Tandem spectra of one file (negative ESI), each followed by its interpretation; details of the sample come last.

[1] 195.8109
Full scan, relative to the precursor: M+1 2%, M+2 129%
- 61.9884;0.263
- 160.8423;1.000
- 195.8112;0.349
Reads as inorganic or metal-containing ion. This scan alone may not settle the call. Retention 447 s. CE 77.

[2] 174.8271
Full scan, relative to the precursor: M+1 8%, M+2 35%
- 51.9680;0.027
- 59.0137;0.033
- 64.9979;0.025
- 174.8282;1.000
Reads as inorganic or metal-containing ion. This scan alone may not settle the call. Retention 447 s. CE 77.

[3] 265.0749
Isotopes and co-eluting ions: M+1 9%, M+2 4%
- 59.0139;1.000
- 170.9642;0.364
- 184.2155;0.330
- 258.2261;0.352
Best ion formula, uncertain: C10H17O6S-. Some main peaks are unassigned, so the spectrum may be mixed. Retention 447 s. CE 77.

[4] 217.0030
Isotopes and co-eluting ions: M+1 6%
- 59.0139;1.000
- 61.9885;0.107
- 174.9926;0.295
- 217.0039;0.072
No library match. Ranked ion formulas (unconfirmed): C4H11O6P2- (score 0.56, explains 66%). If C4H11O6P2-: fragment formulas: 174.9926 C2H9O5P2-, 59.0139 C2H3O2-. Losses from the precursor: C2H2O to 174.9926. Retention 448 s. CE 77.

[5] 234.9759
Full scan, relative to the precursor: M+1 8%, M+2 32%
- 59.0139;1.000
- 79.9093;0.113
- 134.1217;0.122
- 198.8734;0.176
Reads as inorganic or metal-containing ion. This scan alone may not settle the call. Retention 449 s. CE 77.

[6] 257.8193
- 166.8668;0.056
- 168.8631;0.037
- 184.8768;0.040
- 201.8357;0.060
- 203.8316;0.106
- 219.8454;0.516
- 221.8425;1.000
Reads as inorganic or metal-containing ion. Retention 450 s. CE 77.

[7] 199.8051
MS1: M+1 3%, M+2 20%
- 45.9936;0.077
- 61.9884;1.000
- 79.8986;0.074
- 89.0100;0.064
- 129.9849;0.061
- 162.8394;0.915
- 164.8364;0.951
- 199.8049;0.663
Reads as inorganic or metal-containing ion. This scan alone may not settle the call. Retention 451 s. CE 77.

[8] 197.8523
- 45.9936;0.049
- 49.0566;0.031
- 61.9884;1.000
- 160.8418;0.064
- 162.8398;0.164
Reads as inorganic or metal-containing ion. The spectrum may be mixed. Retention 452 s. CE 77.

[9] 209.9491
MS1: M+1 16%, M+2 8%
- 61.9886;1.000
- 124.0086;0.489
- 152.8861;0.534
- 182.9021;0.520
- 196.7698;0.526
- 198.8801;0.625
Reads as inorganic or metal-containing ion. Retention 452 s. CE 77.

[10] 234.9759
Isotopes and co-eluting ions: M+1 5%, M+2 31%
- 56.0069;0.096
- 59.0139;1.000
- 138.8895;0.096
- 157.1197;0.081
Reads as inorganic or metal-containing ion. This scan alone may not settle the call. Retention 453 s. CE 77.

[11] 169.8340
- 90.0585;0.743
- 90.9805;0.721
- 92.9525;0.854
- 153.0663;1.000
Reads as inorganic or metal-containing ion. This scan alone may not settle the call. The spectrum may be mixed. Retention 453 s. CE 77.

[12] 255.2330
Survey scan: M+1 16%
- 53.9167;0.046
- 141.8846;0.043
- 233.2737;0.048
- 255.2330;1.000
Best ion formula, uncertain: C16H31O2-. This scan alone may not settle the call. Retention 454 s. CE 77.

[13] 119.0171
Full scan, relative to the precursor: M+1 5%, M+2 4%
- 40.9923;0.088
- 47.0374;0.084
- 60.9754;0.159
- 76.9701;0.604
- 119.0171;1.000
Reads as inorganic or metal-containing ion. Retention 454 s. CE 77.

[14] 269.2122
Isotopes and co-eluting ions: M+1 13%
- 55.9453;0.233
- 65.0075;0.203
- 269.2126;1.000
Composition C16H29O3-; not identified further. Possibly formed in the source. Retention 455 s. CE 77.

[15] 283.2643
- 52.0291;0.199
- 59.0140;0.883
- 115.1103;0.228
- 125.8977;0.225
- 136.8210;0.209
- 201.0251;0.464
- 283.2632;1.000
Composition C18H35O2-; not identified further. The spectrum may be mixed. Retention 455 s. CE 77.

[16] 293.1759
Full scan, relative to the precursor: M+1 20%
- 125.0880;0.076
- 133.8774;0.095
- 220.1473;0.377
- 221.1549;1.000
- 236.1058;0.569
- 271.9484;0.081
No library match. Ranked ion formulas (unconfirmed): C17H25O4- (score 0.86, explains 73%). Retention 456 s. CE 77.

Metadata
Mass spectrometer: Thermo Orbitrap Exploris 240
Run type: blank
Sample metadata: material: Bacterial cells
Study: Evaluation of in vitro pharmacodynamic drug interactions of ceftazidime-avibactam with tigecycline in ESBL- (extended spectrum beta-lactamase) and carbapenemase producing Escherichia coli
